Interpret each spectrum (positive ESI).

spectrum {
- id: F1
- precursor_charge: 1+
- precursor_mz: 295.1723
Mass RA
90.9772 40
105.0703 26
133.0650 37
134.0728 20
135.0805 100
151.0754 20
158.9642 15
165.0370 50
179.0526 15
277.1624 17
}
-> Best ion formula, uncertain: C17H27O2S+. Estimated probability 0.79. It comes off at 708 s.
Peaks:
- m/z 105.0703 C8H9+
- m/z 133.0650 C9H9O+
- m/z 134.0728 C9H10O+•
- m/z 135.0805 C9H11O+
- m/z 151.0754 C9H11O2+
- m/z 165.0370 C9H9OS+
- m/z 179.0526 C10H11OS+
- m/z 277.1624 C17H25OS+

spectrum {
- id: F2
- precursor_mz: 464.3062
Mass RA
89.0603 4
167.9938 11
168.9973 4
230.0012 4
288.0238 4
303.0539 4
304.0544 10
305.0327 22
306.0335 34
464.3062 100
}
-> Small ions: 89.0603 C4H9O2+. It comes off at 643 s.

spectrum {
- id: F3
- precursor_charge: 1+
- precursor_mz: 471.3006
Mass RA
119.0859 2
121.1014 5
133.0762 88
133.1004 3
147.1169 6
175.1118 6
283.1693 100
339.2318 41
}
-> Candidate ion formulas, none certain: C31H39N2O2+ (score 0.85, explains 93%). If right, neutral C31H38N2O2, [M+H]+. If C31H39N2O2+: assigned ions: 339.2318 C23H31O2+, 283.1693 C19H23O2+, 175.1118 C12H15O+, 147.1169 C11H15+, 133.0762 C8H9N2+, 121.1014 C9H13+. It comes off at 597 s.

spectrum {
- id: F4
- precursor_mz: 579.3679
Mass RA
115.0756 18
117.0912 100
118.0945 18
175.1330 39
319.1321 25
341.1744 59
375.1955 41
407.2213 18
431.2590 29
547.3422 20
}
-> Best ion formula, uncertain: C36H51O6+. Estimated probability 0.56. It comes off at 667 s.
Peaks:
- m/z 115.0756 C6H11O2+
- m/z 117.0912 C6H13O2+
- m/z 175.1330 C9H19O3+
- m/z 375.1955 C25H27O3+
- m/z 431.2590 C29H35O3+
- m/z 547.3422 C35H47O5+

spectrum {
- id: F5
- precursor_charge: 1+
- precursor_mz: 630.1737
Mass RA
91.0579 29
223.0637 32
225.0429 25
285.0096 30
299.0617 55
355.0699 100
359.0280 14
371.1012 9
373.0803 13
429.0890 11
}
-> Likely siloxane background ion. Estimated probability 0.95. It comes off at 659 s.

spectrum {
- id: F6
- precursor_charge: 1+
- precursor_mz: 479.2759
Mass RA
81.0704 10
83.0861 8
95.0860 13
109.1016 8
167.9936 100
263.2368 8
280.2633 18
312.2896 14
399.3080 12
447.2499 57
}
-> Precursor loses CH4O to 447.2499. Small ions: 109.1016 C8H13+, 95.0860 C7H11+, 83.0861 C6H11+, 81.0704 C6H9+. It comes off at 703 s.

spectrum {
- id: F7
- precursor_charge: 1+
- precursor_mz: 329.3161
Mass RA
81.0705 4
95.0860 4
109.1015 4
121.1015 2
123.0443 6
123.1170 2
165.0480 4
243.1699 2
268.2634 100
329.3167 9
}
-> Tentatively N,N-dimethyl-3-(tetradecanoylamino)propan-1-amine oxide, CCCCCCCCCCCCCC(=O)NCCC[N+](C)(C)[O-] or a related isomer (C19H40N2O2, [M+H]+). Likely class: Fatty Acyls. Estimated probability 0.69. It comes off at 582 s.
Candidates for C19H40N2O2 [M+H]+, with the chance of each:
- N,N-dimethyl-3-(tetradecanoylamino)propan-1-amine oxide, CCCCCCCCCCCCCC(=O)NCCC[N+](C)(C)[O-]: 0.69
- something else: 0.31
Peaks:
- m/z 81.0705 C6H9+
- m/z 95.0860 C7H11+
- m/z 268.2634 C17H34NO+
- m/z 329.3167 C19H41N2O2+ precursor

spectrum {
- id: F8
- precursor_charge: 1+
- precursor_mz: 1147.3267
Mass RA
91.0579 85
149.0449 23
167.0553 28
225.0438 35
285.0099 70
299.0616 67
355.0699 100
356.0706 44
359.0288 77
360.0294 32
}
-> Likely siloxane background ion. Estimated probability 0.95. It comes off at 697 s.

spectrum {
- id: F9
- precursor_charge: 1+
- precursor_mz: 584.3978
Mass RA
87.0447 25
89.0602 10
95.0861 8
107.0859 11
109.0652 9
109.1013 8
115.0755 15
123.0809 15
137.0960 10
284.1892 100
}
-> Small ions: 137.0960 C9H13O+, 123.0809 C8H11O+, 115.0755 C6H11O2+, 109.1013 C8H13+, 109.0652 C7H9O+, 107.0859 C8H11+, 95.0861 C7H11+, 89.0602 C4H9O2+, 87.0447 C4H7O2+. It comes off at 591 s.

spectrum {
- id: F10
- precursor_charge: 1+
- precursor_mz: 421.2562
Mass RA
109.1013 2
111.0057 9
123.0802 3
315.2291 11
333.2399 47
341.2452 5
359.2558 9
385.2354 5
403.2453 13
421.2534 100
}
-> Candidate ion formulas, none certain: C22H38NaO6+ (score 0.33, explains 79%). Precursor loses 2 H2O to 385.2354. Small ions: 109.1013 C8H13+. It comes off at 574 s.

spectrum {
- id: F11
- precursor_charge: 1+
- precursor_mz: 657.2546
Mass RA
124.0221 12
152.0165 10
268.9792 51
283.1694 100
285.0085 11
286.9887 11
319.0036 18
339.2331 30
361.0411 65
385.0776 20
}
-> Unknown. It comes off at 672 s.

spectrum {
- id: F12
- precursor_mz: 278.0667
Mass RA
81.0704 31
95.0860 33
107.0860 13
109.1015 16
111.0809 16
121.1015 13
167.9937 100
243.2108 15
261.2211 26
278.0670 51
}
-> Candidate ion formulas, none certain: C14H16NOS2+ (score 0.34, explains 67%). Small ions: 81.0704 C6H9+. It comes off at 644 s.

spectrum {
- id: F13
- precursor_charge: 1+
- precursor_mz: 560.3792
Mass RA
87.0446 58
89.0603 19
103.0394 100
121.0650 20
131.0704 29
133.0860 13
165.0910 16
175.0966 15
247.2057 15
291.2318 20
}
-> Tentatively CCCCCCCCCc1ccc(OCCOCCOCCOCCOCCOCCOCC(=O)O)cc1 or a related isomer (C29H50O9, [M+NH4]+). Estimated probability 0.52. It comes off at 637 s.
Candidates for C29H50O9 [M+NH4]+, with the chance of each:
- CCCCCCCCCc1ccc(OCCOCCOCCOCCOCCOCCOCC(=O)O)cc1: 0.36
- CCC(C)CCC(CC)c1ccc(OCCOCCOCCOCCOCCOCCOCC(=O)O)cc1: 0.08
- something else: 0.56
Peaks:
- m/z 87.0446 C4H7O2+
- m/z 89.0603 C4H9O2+
- m/z 103.0394 C4H7O3+
- m/z 121.0650 C8H9O+
- m/z 131.0704 C6H11O3+
- m/z 133.0860 C6H13O3+
- m/z 165.0910 C10H13O2+
- m/z 175.0966 C8H15O4+
- m/z 247.2057 C17H27O+
- m/z 291.2318 C19H31O2+

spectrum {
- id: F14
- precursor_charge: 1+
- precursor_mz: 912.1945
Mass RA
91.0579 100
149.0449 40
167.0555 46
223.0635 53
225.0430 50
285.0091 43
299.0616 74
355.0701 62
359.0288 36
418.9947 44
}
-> Likely siloxane background ion. Estimated probability 0.95. It comes off at 719 s.

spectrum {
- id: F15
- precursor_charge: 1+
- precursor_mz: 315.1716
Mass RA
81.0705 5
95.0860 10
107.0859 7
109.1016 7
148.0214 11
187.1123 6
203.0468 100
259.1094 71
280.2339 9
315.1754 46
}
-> C16H28O4P+; most likely C16H27O4P as [M+H]+. No structure assigned. Estimated probability 0.77. It comes off at 626 s.
Peaks:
- m/z 81.0705 C6H9+
- m/z 95.0860 C7H11+
- m/z 107.0859 C8H11+
- m/z 109.1016 C8H13+
- m/z 187.1123 C13H15O+
- m/z 203.0468 C8H12O4P+
- m/z 259.1094 C12H20O4P+
- m/z 315.1754 C16H28O4P+ precursor

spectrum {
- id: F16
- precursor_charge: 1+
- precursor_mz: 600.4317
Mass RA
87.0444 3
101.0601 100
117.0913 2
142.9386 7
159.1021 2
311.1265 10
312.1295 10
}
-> Best ion formula, uncertain: C29H62NO11+. Estimated probability 0.68. It comes off at 587 s.
Candidates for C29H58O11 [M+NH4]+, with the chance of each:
- CC(=O)OCC(C)OCC(C)OCC(C)OCC(C)OCC(C)OCC(C)OCC(C)OCC(C)OCC(C)O (in silico): 0.09
- CCC(=O)OCCOCC(C)OCC(C)OCC(C)OCC(C)OCC(C)OCC(C)OCC(C)OCC(C)O (in silico): 0.04
- something else: 0.87
Peaks:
- m/z 101.0601 C5H9O2+
- m/z 312.1295 C11H22NO9+

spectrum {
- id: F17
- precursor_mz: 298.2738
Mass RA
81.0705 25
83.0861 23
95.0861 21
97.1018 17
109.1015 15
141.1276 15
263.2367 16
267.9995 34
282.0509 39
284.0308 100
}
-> Best ion formula, uncertain: C18H36NO2+. It comes off at 629 s.

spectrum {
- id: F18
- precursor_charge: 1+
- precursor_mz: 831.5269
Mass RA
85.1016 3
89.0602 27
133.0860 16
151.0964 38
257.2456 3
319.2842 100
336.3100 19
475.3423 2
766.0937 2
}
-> Small ions: 133.0860 C6H13O3+, 89.0602 C4H9O2+. Often a marker: 133.0860 (polyethylene glycol unit), 89.0602 (polyethylene glycol unit); isomers are possible. It comes off at 673 s.

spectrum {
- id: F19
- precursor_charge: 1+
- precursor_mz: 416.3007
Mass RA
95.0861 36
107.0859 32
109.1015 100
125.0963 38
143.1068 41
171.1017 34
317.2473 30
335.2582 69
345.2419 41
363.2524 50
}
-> C22H42NO6+; most likely C22H38O6 as [M+NH4]+. No structure assigned. Estimated probability 0.89. It comes off at 574 s.
Peaks:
- m/z 95.0861 C7H11+
- m/z 107.0859 C8H11+
- m/z 109.1015 C8H13+
- m/z 125.0963 C8H13O+
- m/z 143.1068 C8H15O2+
- m/z 171.1017 C9H15O3+
- m/z 317.2473 C21H33O2+
- m/z 335.2582 C21H35O3+

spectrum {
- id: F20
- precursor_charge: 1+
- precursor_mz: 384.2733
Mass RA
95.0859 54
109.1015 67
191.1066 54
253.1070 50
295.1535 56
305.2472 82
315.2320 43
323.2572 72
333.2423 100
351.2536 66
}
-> Small ions: 109.1015 C8H13+, 95.0859 C7H11+. It comes off at 593 s.

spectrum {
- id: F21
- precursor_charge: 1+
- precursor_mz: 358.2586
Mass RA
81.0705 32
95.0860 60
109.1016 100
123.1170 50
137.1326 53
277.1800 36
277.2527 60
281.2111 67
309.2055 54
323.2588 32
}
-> C19H36NO5+; most likely C19H32O5 as [M+NH4]+. No structure assigned. Estimated probability 0.89. It comes off at 616 s.
Peaks:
- m/z 81.0705 C6H9+
- m/z 95.0860 C7H11+
- m/z 109.1016 C8H13+
- m/z 123.1170 C9H15+
- m/z 137.1326 C10H17+
- m/z 277.1800 C17H25O3+
- m/z 281.2111 C17H29O3+

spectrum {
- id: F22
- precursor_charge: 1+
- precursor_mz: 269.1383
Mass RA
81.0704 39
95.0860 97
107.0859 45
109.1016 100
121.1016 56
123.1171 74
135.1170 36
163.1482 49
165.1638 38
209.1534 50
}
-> Candidate ion formulas, none certain: C14H21O5+ (score 0.73, explains 78%). If C14H21O5+: fragment formulas: 163.1482 C12H19+, 135.1170 C10H15+, 123.1171 C9H15+, 121.1016 C9H13+, 109.1016 C8H13+, 107.0859 C8H11+, 95.0860 C7H11+, 81.0704 C6H9+. Precursor loses C6H10O5 to 107.0859. It comes off at 568 s.

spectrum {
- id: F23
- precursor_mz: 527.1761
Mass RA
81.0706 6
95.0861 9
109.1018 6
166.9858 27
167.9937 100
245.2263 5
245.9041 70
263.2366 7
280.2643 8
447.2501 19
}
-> Small ions: 109.1018 C8H13+, 95.0861 C7H11+. It comes off at 725 s.

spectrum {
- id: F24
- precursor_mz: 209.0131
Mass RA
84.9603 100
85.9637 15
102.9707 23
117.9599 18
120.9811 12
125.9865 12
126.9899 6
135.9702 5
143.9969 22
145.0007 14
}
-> Likely inorganic or metal-containing ion. Estimated probability 0.80. It comes off at 786 s.

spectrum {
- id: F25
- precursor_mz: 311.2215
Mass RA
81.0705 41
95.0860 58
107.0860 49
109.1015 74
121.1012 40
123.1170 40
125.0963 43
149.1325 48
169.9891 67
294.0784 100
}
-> Composition C18H31O4+; not identified further. Estimated probability 1.00. It comes off at 568 s.
Peaks:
- m/z 81.0705 C6H9+
- m/z 95.0860 C7H11+
- m/z 107.0860 C8H11+
- m/z 109.1015 C8H13+
- m/z 121.1012 C9H13+
- m/z 123.1170 C9H15+
- m/z 125.0963 C8H13O+
- m/z 149.1325 C11H17+

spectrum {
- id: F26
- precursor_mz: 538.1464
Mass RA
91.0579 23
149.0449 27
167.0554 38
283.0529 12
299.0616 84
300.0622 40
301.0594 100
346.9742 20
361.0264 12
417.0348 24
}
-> Small ions: 149.0449 C5H9O5+. It comes off at 704 s.

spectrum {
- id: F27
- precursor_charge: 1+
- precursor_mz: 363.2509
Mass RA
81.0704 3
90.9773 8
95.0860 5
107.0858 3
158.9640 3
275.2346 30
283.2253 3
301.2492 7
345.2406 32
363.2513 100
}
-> C20H36NaO4+; most likely C20H36O4 as [M+Na]+. No structure assigned. This ion alone may not settle the call. Estimated probability 0.74. It comes off at 612 s.
Peaks:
- m/z 81.0704 C6H9+
- m/z 95.0860 C7H11+
- m/z 107.0858 C8H11+
- m/z 275.2346 C17H32NaO+
- m/z 283.2253 C15H32NaO3+
- m/z 345.2406 C20H34NaO3+
- m/z 363.2513 C20H36NaO4+ precursor

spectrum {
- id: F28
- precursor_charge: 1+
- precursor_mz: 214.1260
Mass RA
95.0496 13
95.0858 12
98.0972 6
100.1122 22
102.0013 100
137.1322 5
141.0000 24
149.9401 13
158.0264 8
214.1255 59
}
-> [M+H]+ of C11H19NOS, probably Octhilinone, CCCCCCCCn1sccc1=O. Estimated probability 0.85. It comes off at 567 s.
Candidates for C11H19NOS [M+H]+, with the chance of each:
- Octhilinone, CCCCCCCCn1sccc1=O: 0.85
- something else: 0.15
Peaks:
- m/z 95.0496 C6H7O+
- m/z 95.0858 C7H11+
- m/z 98.0972 C6H12N+
- m/z 100.1122 C6H14N+
- m/z 102.0013 C3H4NOS+
- m/z 137.1322 C10H17+
- m/z 214.1255 C11H20NOS+ precursor

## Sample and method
Source given for the study: environmental samples
Acquired on: Q Exactive
Method: C18 reverse phase, Q Exactive
Setting: reef
Extract: solid phase extraction (PPL), methanol elution
Material: seawater dissolved organic matter
Depth (m): 10
Project: DOM samples from Aruba 2019
